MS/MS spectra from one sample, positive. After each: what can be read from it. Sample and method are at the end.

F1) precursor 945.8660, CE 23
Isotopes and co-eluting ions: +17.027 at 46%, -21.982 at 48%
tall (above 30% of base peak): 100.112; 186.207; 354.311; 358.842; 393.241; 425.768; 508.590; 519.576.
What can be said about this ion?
Ion formula probably C60H114NO6+. What was isolated is the M+1 isotope of that ion. RT = 12.4 min

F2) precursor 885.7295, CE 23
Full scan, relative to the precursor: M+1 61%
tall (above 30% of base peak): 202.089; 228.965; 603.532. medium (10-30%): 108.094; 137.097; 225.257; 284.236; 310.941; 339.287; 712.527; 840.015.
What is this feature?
The ion is C54H102KO6+. This ion alone may not settle the call. RT = 12.4 min

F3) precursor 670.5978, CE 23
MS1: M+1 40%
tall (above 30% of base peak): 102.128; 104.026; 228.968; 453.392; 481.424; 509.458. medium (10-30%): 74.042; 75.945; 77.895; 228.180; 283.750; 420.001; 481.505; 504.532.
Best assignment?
Ion formula probably C40H80NO6+. RT = 12.4 min

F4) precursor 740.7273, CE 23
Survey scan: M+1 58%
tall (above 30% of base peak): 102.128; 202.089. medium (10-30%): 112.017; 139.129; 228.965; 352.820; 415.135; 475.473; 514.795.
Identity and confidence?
Ion formula probably C50H94NO2+. Much of the strong signal is not assigned to this ion. RT = 12.5 min

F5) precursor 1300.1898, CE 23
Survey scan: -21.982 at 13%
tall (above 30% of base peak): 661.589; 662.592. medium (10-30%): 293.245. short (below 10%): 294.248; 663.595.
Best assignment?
Ion formula probably C88H156NaO4+. This ion alone may not settle the call. Much of the strong signal is not assigned to this ion. RT = 12.5 min

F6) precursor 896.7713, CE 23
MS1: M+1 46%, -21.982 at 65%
tall (above 30% of base peak): 896.774 [C57H102NO6+ precursor]. medium (10-30%): 597.569; 599.502 [C39H67O4+]. short (below 10%): 595.553; 596.565; 597.488 [C39H65O4+]; 601.519 [C39H69O4+]; 608.566; 609.568; 611.585; 613.515; 614.519; 626.520; 879.740.
Which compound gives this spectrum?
Ion formula probably C57H102NO6+. RT = 12.5 min

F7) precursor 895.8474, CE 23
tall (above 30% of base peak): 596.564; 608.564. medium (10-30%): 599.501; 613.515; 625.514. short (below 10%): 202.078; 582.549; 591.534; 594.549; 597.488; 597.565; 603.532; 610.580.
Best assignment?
Ion formula probably C56H112NO6+. What was isolated is the M+1 isotope of that ion. The spectrum may be mixed. RT = 12.5 min

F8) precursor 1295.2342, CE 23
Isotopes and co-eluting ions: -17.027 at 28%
tall (above 30% of base peak): 369.352 [C27H45+]. short (below 10%): 161.132 [C12H17+]; 172.220; 188.943; 219.983; 233.226 [C17H29+]; 294.148 [C19H20NO2+]; 370.357; 395.415; 464.203; 607.244; 624.411; 797.481; 1171.917.
Best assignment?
Tentatively CCCCCCCCCCCCCCCCC(=O)OC1CCC2(C)C(=CCC3C2CCC2(C)C(C(C)CCCC(C)C)CCC32)C1 or a related isomer (C44H78O2, [2M+NH4]+). This ion alone may not settle the call. RT = 12.5 min

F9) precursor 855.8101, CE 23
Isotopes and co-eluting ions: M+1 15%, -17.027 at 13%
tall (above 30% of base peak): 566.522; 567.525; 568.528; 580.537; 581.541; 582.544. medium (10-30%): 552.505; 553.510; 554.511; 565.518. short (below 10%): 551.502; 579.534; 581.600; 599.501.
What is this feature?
The ion is C52H107N2O6+. This ion alone may not settle the call. RT = 12.6 min

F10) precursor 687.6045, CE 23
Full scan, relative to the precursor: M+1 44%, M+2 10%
tall (above 30% of base peak): 687.604 [C46H80NaO2+ precursor]. medium (10-30%): 319.261 [C19H36NaO2+]. short (below 10%): 73.047; 228.967; 355.071; 357.067; 358.068; 361.026; 362.027; 369.349; 429.091; 430.089; 431.086; 432.087.
Annotation?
A weak lead: CE 19:1, C46H80O2, [M+Na]+. RT = 12.6 min

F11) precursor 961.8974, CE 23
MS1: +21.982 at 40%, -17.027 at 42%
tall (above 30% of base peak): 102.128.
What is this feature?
Ion formula probably C61H118NO6+. What was isolated is the M+1 isotope of that ion. RT = 12.6 min

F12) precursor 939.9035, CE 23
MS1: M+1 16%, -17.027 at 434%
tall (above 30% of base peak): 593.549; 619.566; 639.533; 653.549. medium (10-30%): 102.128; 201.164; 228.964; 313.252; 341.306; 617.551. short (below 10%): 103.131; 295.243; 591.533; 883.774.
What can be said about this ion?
Ion formula probably C58H119N2O6+. This ion alone may not settle the call. RT = 12.6 min

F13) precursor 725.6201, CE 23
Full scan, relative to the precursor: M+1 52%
tall (above 30% of base peak): 725.619 [C49H82NaO2+ precursor]. medium (10-30%): 357.276 [C22H38NaO2+]. short (below 10%): 357.304.
What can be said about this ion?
Probably CE 22:3, C49H82O2, as [M+Na]+. This ion alone may not settle the call. RT = 12.6 min

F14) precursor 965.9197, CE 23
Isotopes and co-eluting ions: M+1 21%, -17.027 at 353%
tall (above 30% of base peak): 102.128 [C6H16N+]. medium (10-30%): 103.131. short (below 10%): 104.135; 228.963; 907.769.
What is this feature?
Ion formula probably C60H121N2O6+. This ion alone may not settle the call. RT = 12.6 min

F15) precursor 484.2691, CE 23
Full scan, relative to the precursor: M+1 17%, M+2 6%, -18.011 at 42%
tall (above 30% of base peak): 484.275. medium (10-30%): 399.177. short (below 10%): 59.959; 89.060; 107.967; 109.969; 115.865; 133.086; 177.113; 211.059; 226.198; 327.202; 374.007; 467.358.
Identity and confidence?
Formula: undetermined. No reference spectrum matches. RT = 12.6 min

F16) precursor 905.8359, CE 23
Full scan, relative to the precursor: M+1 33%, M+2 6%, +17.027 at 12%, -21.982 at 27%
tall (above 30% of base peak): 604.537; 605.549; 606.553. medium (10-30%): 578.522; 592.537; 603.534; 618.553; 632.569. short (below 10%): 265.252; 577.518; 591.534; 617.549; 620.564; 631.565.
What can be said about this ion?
The ion is C57H110NO6+. What was isolated is the M+1 isotope of that ion. RT = 12.7 min

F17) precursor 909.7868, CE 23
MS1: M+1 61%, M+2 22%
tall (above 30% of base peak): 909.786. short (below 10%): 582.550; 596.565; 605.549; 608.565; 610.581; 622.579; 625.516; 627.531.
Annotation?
Ion formula probably C57H106NaO6+. RT = 12.7 min

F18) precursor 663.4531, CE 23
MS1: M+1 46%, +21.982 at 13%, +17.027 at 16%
tall (above 30% of base peak): 551.328 [C34H48O4P+]; 607.391 [C38H56O4P+]; 663.453 [C42H64O4P+ precursor]. medium (10-30%): 495.266 [C30H40O4P+]. short (below 10%): 380.352; 381.356; 552.331; 608.397.
What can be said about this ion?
[M+H]+ of C42H63O4P, probably Tris(2,4-di-tert-butylphenyl)phosphate, CC(C)(C)c1ccc(OP(=O)(Oc2ccc(C(C)(C)C)cc2C(C)(C)C)Oc2ccc(C(C)(C)C)cc2C(C)(C)C)c(C(C)(C)C)c1. Likely class: Organic phosphoric acids and derivatives. RT = 12.7 min.
Structure candidates for C42H63O4P [M+H]+, most likely first: Tris(2,4-di-tert-butylphenyl)phosphate, CC(C)(C)c1ccc(OP(=O)(Oc2ccc(C(C)(C)C)cc2C(C)(C)C)Oc2ccc(C(C)(C)C)cc2C(C)(C)C)c(C(C)(C)C)c1 (0.78) | something else (0.22)

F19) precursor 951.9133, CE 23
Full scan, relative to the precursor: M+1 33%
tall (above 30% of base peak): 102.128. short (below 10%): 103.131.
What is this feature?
Ion formula probably C60H120NO6+. What was isolated is the M+1 isotope of that ion. RT = 12.7 min

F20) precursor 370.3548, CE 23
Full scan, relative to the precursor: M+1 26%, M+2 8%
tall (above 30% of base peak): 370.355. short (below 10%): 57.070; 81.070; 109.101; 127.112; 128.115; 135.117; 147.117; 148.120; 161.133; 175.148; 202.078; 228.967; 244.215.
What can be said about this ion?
The ion is C27H45+. What was isolated is the M+1 isotope of that ion. RT = 12.8 min

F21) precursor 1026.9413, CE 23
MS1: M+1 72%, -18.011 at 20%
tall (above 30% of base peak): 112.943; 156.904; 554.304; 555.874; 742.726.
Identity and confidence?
Ion formula probably C66H124NO6+. Much of the strong signal is not assigned to this ion. RT = 12.8 min

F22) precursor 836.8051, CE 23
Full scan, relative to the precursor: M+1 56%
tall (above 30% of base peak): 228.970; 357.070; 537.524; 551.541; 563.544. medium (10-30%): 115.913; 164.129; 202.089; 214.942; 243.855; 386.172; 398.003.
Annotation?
Ion formula probably C53H106NO5+. RT = 12.8 min

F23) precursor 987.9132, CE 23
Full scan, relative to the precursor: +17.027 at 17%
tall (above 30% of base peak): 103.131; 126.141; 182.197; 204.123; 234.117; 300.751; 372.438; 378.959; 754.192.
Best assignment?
Ion formula probably C63H120NO6+. What was isolated is the M+1 isotope of that ion. RT = 12.8 min

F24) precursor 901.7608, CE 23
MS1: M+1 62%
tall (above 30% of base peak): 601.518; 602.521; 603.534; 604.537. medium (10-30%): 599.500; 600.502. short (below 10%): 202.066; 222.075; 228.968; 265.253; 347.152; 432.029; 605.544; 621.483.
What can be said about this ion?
Ion formula probably C55H106KO6+. This ion alone may not settle the call. RT = 13.0 min

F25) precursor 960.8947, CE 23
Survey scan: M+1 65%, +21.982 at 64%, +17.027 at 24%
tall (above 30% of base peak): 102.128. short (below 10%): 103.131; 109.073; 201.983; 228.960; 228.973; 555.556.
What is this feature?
Ion formula probably C61H118NO6+. A better scan would help confirm this. RT = 13.0 min

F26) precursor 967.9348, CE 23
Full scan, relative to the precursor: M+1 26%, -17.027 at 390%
tall (above 30% of base peak): 102.128 [C6H16N+]. medium (10-30%): 103.131. short (below 10%): 152.056; 228.970; 259.243; 278.061; 483.141; 872.022.
Best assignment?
Ion formula probably C60H123N2O6+. This ion alone may not settle the call. RT = 13.0 min

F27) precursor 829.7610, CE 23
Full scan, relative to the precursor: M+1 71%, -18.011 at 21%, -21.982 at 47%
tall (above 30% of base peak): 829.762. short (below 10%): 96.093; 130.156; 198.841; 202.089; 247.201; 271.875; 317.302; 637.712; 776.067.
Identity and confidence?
The ion is C52H102NaO5+. This ion alone may not settle the call. RT = 13.0 min

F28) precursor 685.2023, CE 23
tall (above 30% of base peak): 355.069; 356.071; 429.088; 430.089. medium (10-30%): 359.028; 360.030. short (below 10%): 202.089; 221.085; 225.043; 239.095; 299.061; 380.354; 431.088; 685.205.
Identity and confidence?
Likely siloxane background ion. The spectrum may be mixed. RT = 13.0 min

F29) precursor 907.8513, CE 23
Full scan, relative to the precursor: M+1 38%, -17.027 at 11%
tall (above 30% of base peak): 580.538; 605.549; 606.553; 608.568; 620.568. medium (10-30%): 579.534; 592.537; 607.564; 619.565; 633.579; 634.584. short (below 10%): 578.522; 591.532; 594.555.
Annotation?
The ion is C57H112NO6+. What was isolated is the M+1 isotope of that ion. RT = 13.0 min

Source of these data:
Sample origin: Homo sapiens
Instrument: Thermo Orbitrap Exploris 240
Strain: HFF-hTERT fibroblasts
Time: 48 hours post infection
Material: cultured fibroblast cells
Treatment: HCMV infection (TB40/E-GFP)
Run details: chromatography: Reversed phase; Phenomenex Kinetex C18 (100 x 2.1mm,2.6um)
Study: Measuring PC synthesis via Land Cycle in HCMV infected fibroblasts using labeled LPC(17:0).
